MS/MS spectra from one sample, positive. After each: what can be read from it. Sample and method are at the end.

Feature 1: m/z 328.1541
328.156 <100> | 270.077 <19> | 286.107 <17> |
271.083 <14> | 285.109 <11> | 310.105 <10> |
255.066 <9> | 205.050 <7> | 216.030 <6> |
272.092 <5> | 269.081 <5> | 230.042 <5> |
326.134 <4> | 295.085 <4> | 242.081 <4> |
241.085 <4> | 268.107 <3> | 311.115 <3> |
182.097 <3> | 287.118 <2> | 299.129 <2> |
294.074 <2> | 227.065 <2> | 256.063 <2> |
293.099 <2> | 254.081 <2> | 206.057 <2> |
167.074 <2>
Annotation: Mass differences fit C3H6 to 286.107, C4H8 to 272.092, C3H9N to 269.081. Ion formula probably C19H22NO4+. Estimated probability 0.62. RT 5.1 min.

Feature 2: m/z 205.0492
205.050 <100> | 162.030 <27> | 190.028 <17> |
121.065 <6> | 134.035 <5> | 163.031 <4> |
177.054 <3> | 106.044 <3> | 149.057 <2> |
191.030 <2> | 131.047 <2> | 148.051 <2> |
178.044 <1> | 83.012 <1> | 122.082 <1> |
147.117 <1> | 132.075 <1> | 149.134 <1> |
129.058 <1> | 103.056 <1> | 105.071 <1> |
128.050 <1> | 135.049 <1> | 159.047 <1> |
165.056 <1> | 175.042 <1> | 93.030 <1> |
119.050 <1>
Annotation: Mass differences fit CO to 177.054. Ion formula C11H9O4+; adduct and structure open. This scan alone may not settle the call. RT 5.1 min.

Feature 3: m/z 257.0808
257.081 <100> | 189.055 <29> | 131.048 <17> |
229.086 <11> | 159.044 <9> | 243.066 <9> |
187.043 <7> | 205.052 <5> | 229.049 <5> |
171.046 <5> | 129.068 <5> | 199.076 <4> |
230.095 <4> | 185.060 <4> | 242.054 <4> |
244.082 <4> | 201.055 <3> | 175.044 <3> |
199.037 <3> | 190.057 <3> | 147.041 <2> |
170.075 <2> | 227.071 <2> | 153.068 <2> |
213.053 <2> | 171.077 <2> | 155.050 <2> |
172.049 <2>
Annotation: Mass differences fit CO to 229.086, C2H4 to 229.049. Ion formula probably C15H13O4+. This scan alone may not settle the call. Estimated probability 0.80. RT 5.1 min.

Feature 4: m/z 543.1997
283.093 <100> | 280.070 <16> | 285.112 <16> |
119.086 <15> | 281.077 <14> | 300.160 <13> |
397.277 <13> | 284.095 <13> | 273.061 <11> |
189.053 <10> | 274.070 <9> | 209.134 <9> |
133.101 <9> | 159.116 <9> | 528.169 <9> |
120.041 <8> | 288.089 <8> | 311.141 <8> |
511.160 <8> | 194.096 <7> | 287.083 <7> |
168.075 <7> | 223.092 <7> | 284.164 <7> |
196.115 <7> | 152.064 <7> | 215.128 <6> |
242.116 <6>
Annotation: Ion formula probably C27H36KO9+. Another ion of the same compound would help confirm this. RT 5.1 min.

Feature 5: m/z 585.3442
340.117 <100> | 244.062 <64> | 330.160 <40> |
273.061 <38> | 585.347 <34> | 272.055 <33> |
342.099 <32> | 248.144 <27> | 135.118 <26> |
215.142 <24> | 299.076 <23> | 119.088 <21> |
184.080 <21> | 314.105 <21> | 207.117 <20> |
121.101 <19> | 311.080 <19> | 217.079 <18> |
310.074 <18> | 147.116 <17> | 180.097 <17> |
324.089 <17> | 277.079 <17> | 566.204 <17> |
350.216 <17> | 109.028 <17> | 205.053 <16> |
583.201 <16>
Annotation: By mass alone: 121.101 C9H13+, 109.028 C6H5O2+. RT 5.1 min.

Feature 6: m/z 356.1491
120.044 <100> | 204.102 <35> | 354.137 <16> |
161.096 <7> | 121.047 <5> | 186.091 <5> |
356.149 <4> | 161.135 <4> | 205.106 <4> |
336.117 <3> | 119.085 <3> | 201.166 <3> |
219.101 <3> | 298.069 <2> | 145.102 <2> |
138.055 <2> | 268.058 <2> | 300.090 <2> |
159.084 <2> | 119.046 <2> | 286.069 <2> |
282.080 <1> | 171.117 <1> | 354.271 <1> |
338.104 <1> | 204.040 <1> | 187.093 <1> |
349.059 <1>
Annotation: C20H22NO5+; most likely C20H21NO5 as [M+H]+. No structure assigned. Estimated probability 0.85. RT 5.9 min.

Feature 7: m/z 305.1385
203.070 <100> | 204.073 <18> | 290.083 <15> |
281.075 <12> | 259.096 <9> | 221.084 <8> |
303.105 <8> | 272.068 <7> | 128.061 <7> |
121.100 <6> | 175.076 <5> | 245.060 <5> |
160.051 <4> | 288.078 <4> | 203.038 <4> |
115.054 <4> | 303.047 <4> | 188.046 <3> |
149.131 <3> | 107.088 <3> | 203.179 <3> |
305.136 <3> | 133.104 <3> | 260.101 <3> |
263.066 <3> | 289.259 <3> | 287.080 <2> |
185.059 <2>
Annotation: C17H21O5+; most likely C17H20O5 as [M+H]+. No structure assigned. Estimated probability 0.84. RT 5.9 min.

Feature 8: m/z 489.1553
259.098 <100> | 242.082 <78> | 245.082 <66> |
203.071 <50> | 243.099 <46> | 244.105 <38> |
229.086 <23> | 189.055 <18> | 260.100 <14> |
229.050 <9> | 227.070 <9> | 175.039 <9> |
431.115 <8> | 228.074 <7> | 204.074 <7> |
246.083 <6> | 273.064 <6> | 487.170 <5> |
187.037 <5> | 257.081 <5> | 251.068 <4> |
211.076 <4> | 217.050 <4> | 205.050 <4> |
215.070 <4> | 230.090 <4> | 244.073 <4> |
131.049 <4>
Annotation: Ion formula C28H25O8+; adduct and structure open. RT 6.4 min.

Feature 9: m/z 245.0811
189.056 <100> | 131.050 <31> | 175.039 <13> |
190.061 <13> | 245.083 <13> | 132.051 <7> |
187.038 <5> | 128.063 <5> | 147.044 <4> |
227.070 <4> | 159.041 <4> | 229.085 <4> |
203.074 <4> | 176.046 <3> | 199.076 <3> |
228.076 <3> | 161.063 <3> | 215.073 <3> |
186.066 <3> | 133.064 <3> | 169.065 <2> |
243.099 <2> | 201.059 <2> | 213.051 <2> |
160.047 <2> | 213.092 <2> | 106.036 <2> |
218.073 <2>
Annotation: C14H13O4+; most likely C14H12O4 as [M+H]+. No structure assigned. Class: Coumarins and derivatives. Estimated probability 0.73. RT 6.5 min.

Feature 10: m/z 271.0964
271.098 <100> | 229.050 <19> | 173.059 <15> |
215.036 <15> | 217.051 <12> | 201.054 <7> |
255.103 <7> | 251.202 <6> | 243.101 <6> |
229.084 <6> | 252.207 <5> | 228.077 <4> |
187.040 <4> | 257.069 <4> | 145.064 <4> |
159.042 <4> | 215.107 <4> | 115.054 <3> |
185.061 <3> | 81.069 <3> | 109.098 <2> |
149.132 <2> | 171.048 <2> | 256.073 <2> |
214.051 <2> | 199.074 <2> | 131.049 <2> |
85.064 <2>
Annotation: Mass differences fit CO to 243.101, C3H6 to 229.050. C16H15O4+; most likely C16H14O4 as [M+H]+. No structure assigned. RT 6.7 min.

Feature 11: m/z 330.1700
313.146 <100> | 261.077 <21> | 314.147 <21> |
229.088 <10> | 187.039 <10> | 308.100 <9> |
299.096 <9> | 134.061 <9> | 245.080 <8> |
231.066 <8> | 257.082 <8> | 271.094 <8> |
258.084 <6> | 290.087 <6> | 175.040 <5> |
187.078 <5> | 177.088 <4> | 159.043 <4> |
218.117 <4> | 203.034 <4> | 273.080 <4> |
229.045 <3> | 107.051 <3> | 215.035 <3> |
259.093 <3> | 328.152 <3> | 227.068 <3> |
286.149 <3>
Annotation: Ion formula probably C19H24NO4+. RT 6.7 min.

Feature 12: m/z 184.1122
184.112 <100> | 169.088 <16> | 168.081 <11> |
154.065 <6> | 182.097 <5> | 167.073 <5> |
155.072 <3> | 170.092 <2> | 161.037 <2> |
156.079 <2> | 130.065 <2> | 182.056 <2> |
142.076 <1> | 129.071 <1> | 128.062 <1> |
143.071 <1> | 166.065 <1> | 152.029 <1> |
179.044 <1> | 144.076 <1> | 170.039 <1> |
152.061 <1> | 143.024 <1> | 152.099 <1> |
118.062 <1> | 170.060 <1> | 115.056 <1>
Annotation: C13H14N+; most likely C13H13N as [M+H]+. No structure assigned. Estimated probability 0.74. RT 6.8 min.

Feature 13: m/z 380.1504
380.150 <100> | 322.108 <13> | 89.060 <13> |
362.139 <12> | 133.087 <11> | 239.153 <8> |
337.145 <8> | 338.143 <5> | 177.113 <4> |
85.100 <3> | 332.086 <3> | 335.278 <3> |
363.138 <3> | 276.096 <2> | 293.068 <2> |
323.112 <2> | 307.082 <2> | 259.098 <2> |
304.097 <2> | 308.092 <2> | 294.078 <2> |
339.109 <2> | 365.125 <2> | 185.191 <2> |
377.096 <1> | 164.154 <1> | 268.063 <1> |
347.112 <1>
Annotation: Mass differences fit H2O to 362.139, HNCO to 337.145. Ion formula probably C22H22NO5+. RT 6.8 min.

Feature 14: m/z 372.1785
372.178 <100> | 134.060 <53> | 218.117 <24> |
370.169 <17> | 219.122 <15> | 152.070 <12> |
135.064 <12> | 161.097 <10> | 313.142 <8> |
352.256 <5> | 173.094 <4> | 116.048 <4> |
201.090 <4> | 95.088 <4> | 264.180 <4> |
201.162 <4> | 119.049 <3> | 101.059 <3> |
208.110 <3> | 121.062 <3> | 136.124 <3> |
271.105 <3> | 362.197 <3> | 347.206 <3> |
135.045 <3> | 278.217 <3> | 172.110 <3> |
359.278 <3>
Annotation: Ion formula probably C19H27NNaO5+. Estimated probability 0.76. RT 6.8 min.

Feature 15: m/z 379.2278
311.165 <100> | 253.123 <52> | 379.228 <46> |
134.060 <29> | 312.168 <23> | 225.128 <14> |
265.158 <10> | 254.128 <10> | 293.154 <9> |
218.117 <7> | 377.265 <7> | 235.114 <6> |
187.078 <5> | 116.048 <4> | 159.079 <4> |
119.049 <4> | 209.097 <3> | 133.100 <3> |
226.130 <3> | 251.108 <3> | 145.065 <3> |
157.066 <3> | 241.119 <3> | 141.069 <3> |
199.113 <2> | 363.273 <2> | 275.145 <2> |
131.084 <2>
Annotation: Mass differences fit C5H8 to 311.165. Ion formula probably C25H31O3+. Estimated probability 0.83. RT 7.2 min.

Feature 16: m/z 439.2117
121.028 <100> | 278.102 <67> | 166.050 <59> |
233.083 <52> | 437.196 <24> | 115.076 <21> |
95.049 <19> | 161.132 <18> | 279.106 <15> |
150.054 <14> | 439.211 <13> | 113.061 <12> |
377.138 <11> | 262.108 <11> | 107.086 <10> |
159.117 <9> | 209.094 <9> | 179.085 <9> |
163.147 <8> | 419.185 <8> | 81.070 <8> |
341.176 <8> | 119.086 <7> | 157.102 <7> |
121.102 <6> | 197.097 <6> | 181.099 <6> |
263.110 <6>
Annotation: Ion formula probably C26H31O6+. RT 7.4 min.

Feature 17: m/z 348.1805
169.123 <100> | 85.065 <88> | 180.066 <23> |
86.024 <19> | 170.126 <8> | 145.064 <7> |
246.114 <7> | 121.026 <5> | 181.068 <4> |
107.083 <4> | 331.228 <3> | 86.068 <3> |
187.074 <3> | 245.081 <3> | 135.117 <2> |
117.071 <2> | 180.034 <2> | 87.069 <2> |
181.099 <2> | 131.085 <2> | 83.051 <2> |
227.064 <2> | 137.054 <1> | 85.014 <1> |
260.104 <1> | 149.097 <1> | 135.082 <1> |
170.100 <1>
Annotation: C19H26NO5+; most likely C19H25NO5 as [M+H]+. No structure assigned. Estimated probability 0.73. RT 7.6 min.

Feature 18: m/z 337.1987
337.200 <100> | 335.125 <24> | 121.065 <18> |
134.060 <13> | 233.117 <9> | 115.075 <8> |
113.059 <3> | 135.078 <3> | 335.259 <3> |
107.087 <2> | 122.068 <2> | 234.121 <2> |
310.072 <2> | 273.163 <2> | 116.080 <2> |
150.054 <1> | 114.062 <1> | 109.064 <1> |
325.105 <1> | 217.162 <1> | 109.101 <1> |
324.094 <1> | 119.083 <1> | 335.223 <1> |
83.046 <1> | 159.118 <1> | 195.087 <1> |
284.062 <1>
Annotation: By mass alone: 134.060 C8H8NO+, 121.065 C8H9O+, 115.075 C6H11O2+, 109.101 C8H13+, 109.064 C7H9O+. RT 7.6 min.

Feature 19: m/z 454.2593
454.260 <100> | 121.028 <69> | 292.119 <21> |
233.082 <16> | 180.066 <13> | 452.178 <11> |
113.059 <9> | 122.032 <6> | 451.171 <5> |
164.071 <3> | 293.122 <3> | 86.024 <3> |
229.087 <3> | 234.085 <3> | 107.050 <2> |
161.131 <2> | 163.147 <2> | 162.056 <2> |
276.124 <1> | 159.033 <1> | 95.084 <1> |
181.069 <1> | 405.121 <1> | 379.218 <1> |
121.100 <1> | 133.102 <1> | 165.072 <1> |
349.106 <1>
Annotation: Ion formula probably C27H36NO5+. Estimated probability 0.53. RT 7.8 min.

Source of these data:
Organism or sample type: Citrus sinensis
Mass spectrometer: maXis 4G
Preparation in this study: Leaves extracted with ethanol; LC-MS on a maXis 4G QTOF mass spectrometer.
Method: maXis 4G LC-MS
Extract: ethanol
Material: leaf
Title: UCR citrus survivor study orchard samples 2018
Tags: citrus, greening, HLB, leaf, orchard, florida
